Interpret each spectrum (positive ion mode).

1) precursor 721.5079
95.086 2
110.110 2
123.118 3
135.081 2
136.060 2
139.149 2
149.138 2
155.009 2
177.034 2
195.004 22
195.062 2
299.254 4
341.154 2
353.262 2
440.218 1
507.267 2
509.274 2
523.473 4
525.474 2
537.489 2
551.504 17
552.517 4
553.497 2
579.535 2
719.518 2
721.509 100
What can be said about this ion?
Low-mass fragments fit 139.149 C10H19+, 123.118 C9H15+, 95.086 C7H11+. No formula scored well. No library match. Eluted at 434 s.

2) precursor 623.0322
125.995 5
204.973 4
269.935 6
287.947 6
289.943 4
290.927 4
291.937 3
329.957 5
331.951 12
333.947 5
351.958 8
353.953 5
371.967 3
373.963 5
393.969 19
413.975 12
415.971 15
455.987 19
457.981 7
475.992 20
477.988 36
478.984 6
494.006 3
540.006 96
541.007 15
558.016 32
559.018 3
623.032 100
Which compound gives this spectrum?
Ranked ion formulas (unconfirmed): C21H19O22+ (score 0.10, explains 100%). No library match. Eluted at 427 s.

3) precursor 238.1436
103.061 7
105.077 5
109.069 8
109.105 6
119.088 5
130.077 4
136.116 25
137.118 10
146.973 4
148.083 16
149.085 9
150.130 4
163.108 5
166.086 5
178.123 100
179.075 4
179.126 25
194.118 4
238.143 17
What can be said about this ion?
Likely formula C13H19NO3 ([M+H]+, ion C13H20NO3+). A better scan would help confirm this. Eluted at 280 s.
Peaks:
166.086: C9H12NO2+
178.123: C11H16NO+
194.118: C11H16NO2+
238.143: C13H20NO3+ (precursor)

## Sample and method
Organism or sample type: Bacillus subtilis
Mass spectrometer: maXis
Study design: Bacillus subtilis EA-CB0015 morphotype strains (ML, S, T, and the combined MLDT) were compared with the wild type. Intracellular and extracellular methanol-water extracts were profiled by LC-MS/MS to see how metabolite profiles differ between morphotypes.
Genotype: morphotype S
Strain: EA-CB0015
Data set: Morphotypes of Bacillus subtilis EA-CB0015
